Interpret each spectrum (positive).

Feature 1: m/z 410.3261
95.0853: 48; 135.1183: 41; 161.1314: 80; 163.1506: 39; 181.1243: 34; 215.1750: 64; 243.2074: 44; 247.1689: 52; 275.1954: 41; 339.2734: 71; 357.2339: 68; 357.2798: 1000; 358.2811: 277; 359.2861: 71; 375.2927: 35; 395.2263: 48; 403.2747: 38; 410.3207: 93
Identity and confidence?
The ion is C24H44NO4+. Another ion of the same compound would help confirm this. Elutes at 313 s.

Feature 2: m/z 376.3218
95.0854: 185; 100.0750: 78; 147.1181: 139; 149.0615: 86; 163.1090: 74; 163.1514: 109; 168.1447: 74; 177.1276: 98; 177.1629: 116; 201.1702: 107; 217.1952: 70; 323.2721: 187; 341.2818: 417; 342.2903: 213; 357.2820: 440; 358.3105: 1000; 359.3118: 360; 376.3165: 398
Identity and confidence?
Tentatively CC(CCC(N)=O)C1CCC2C3CCC4CC(O)CCC4(C)C3CCC12C or a related isomer (C24H41NO2, [M+H]+). Likely class: Steroids and steroid derivatives. Elutes at 331 s.
Peak assignments: 95.0854 = C7H11+; 100.0750 = C5H10NO+; 177.1276 = C12H17O+; 177.1629 = C13H21+; 217.1952 = C16H25+; 323.2721 = C24H35+ loss of 2 H2O + NH3; 342.2903 = C24H38O+•; 358.3105 = C24H40NO+ loss of H2O; 376.3165 = C24H42NO2+ (precursor)
Possible structures for C24H41NO2 [M+H]+ (probability): CC(CCC(N)=O)C1CCC2C3CCC4CC(O)CCC4(C)C3CCC12C: 0.36; CC(CCC(N)=O)C1CCC2C3C(O)CC4CCCCC4(C)C3CCC12C: 0.17; something else: 0.47

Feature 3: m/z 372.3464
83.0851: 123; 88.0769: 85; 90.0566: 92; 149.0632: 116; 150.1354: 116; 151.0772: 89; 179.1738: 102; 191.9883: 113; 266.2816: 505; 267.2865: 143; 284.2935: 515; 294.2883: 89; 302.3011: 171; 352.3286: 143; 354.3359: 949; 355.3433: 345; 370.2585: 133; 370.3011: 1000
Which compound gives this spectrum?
Precursor loses H2O to 354.3359. Fragments with one fitting formula: 83.0851 C6H11+. Elutes at 413 s.

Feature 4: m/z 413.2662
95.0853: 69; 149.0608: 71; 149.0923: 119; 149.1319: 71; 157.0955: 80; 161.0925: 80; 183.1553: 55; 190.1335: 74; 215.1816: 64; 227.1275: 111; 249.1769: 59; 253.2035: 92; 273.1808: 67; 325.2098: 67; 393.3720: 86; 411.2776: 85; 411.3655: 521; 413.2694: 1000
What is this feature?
Fragments with one fitting formula: 149.1319 C11H17+, 95.0853 C7H11+. Elutes at 428 s.

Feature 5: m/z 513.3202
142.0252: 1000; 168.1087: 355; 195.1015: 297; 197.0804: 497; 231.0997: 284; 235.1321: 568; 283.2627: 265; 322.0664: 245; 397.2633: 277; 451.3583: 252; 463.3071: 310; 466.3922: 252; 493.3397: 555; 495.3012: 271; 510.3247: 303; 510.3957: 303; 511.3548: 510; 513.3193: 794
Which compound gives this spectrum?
Unknown. Elutes at 438 s.

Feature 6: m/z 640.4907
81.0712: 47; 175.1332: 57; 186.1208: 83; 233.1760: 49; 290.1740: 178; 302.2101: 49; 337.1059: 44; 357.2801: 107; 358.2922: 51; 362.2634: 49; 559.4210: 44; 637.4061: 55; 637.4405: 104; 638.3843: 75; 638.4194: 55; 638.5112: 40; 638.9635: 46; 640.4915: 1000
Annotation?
Ion formula probably C38H67NNaO5+. Another ion of the same compound would help confirm this. Elutes at 459 s.

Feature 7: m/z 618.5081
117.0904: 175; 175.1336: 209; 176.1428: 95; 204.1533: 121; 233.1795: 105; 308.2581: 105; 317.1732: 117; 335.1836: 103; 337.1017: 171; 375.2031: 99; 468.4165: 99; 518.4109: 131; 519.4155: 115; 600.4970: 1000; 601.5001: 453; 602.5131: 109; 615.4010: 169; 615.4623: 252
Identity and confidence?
Ion formula probably C38H68NO5+. Elutes at 460 s.

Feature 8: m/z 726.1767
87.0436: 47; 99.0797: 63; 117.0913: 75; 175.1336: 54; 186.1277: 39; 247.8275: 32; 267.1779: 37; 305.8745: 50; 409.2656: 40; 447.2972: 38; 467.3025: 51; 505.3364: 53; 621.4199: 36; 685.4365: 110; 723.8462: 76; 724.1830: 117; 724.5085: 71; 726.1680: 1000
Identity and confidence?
Fragments with one fitting formula: 99.0797 C6H11O+, 87.0436 C4H7O2+. Elutes at 659 s.

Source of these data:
Source: Homo sapiens
MS platform: maXis
Preparation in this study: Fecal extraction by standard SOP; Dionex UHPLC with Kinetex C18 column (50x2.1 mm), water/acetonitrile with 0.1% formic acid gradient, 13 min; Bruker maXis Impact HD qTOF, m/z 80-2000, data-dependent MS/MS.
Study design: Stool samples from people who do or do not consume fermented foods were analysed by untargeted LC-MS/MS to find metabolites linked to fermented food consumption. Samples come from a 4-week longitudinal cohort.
Material: feces
Project: Danone fermentation study
Tags: fecal, fermentation, fermented foods
MassIVE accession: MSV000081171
